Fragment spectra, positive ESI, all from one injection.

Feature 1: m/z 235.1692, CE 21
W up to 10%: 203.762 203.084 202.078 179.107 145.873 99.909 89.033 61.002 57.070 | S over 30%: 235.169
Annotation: Tentative composition C15H23O2+. Eluted at 19 s.

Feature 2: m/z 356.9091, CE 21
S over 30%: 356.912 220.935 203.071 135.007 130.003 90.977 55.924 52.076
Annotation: Reads as inorganic or metal-containing ion. A better scan would help confirm this. Eluted at 16 s.

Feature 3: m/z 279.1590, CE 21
W up to 10%: 230.127 | M 10 to 30%: 279.159 [precursor] 251.070 236.163 167.034 [C8H7O4+] 138.925 120.861 58.047 57.070 [C4H9+] | S over 30%: 203.086 149.023 [C8H5O3+]
Annotation: Tentatively MEHP, CCCCC(CC)COC(=O)c1ccccc1C(=O)O or a related isomer (C16H22O4, [M+H]+). A better scan would help confirm this. Eluted at 15 s.
Structure candidates for C16H22O4 [M+H]+, most likely first: Dibutyl phthalate, CCCCOC(=O)c1ccccc1C(=O)OCCCC (0.30); MEHP, CCCCC(CC)COC(=O)c1ccccc1C(=O)O (0.06); Diisobutyl phthalate, CC(C)COC(=O)c1ccccc1C(=O)OCC(C)C (0.04); other (0.60)

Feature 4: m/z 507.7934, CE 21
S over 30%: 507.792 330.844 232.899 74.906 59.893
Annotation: Reads as inorganic or metal-containing ion. Eluted at 15 s.

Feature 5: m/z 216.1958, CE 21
M 10 to 30%: 203.015 60.011 | S over 30%: 216.196 [precursor] 198.185 [C12H24NO+ (H2O lost)] 197.777 184.170 [C11H22NO+ (CH4O lost)] 173.081
Annotation: Ion C12H26NO2+, likely [M+H]+ of C12H25NO2; structure open. A better scan would help confirm this. Eluted at 18 s.

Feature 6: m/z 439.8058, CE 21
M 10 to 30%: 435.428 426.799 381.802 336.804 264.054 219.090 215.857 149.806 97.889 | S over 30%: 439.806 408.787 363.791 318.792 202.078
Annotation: Reads as inorganic or metal-containing ion. Eluted at 19 s.

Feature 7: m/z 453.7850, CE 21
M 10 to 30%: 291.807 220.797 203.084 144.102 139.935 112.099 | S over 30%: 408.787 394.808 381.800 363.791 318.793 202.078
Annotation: Reads as inorganic or metal-containing ion. Eluted at 19 s.

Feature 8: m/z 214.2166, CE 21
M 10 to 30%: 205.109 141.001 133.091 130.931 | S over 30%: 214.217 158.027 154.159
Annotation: Tentative composition C13H28NO+. The spectrum may be mixed. Eluted at 18 s.

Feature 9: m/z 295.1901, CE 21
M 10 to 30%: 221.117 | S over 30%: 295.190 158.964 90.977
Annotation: Tentative composition C17H27O4+. Another ion of the same compound would help confirm this. The spectrum may be mixed. Eluted at 17 s.

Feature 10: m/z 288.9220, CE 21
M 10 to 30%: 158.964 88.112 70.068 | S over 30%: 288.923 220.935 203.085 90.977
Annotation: Reads as inorganic or metal-containing ion. Eluted at 15 s.

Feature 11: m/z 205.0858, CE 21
M 10 to 30%: 173.163 104.088 91.918 72.039 | S over 30%: 149.023 [C8H5O3+ (C4H8 lost)]
Annotation: Ion C12H13O3+, likely [M+H]+ of C12H12O3; structure open. Eluted at 16 s.

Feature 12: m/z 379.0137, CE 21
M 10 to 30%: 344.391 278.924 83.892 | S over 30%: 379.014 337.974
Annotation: Reads as inorganic or metal-containing ion. Eluted at 19 s.

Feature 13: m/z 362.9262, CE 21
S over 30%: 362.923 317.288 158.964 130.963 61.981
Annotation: Reads as inorganic or metal-containing ion. Eluted at 16 s.

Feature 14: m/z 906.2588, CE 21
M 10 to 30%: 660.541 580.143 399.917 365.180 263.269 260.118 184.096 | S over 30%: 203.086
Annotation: Reads as siloxane background ion. A better scan would help confirm this. Eluted at 15 s.

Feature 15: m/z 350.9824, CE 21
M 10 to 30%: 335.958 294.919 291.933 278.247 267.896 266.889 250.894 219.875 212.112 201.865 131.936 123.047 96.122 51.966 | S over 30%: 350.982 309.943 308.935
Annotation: Reads as inorganic or metal-containing ion. Eluted at 18 s.

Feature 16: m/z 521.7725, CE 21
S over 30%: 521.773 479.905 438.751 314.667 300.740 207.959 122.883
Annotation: Reads as inorganic or metal-containing ion. Eluted at 15 s.

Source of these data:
Sample origin: Homo sapiens; human cytomegalovirus
MS platform: Thermo Orbitrap Exploris 240
Time: 72 hours post infection
Method: positive mode, reversed phase C18
Material: cultured primary fibroblast cells
Treatment: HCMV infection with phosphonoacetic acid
Dose: 100 ug/mL
Strain: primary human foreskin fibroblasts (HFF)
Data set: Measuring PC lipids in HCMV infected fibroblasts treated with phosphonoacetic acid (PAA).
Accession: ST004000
